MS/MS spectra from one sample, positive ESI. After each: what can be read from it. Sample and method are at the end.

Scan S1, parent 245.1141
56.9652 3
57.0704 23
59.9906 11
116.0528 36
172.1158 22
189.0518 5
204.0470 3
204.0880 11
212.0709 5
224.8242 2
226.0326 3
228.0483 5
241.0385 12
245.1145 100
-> Tentative composition C11H21N2S2+. (p = 0.84). Retention 3.9 min.

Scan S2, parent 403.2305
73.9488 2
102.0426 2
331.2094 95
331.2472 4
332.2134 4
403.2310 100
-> C18H36NaO8+; most likely C18H36O8 as [M+Na]+. No structure assigned. Likely class: Organooxygen compounds. This ion alone may not settle the call. (p = 0.83). Retention 3.9 min.

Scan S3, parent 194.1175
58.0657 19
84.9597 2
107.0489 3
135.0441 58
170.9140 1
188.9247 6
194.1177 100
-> Tentatively (4-carboxyphenyl)methyl-trimethylazanium, C[N+](C)(C)Cc1ccc(C(=O)O)cc1 or a related isomer (C11H16NO2, [M]+). (p = 0.52). Retention 4.1 min.
Structure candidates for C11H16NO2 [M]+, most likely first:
(4-carboxyphenyl)methyl-trimethylazanium, C[N+](C)(C)Cc1ccc(C(=O)O)cc1 0.34
(3-carboxyphenyl)methyl-trimethylazanium, C[N+](C)(C)Cc1cccc(C(=O)O)c1 0.06
something else 0.60

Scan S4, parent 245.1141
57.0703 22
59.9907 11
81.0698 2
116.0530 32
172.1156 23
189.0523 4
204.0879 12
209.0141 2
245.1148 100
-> Tentative composition C11H21N2S2+. (p = 0.84). Retention 4.4 min.

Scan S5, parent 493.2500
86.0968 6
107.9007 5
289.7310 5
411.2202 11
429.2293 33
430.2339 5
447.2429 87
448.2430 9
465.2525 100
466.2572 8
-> Candidate ion formulas, none certain: C32H33N2O3+ (71% of fragment height). Low-mass fragments fit 86.0968 C5H12N+. Retention 4.5 min.

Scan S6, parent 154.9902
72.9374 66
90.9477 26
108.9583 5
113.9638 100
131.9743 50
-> Reads as inorganic or metal-containing ion. (p = 0.80). Retention 4.6 min.

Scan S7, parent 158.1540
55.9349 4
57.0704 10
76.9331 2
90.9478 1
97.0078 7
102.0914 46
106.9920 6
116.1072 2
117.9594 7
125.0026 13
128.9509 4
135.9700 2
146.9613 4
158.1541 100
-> C9H20NO+; most likely C9H19NO as [M+H]+. No structure assigned. (p = 0.88). Retention 4.6 min.
Structure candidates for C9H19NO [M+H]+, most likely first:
3-methyl-N-(2-methylpropyl)butanamide, CC(C)CNC(=O)CC(C)C 0.06
N-(2-methylpropyl)pentanamide, CCCCC(=O)NCC(C)C 0.06
N,N-dibutylformamide, CCCCN(C=O)CCCC 0.05
something else 0.83

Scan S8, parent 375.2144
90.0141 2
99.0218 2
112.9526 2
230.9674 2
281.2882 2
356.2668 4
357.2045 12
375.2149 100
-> C20H32NaO5+; most likely C20H32O5 as [M+Na]+. No structure assigned. Retention 4.6 min.

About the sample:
Source: Mus musculus
Instrument: Q Exactive
Preparation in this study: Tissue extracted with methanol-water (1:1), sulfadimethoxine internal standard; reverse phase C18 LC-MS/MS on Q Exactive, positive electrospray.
Run details: extract: methanol-water (1:1); material: colon; method: reverse phase C18, positive ESI, Q Exactive
Title: ABX 3D Mouse Plates 1-16
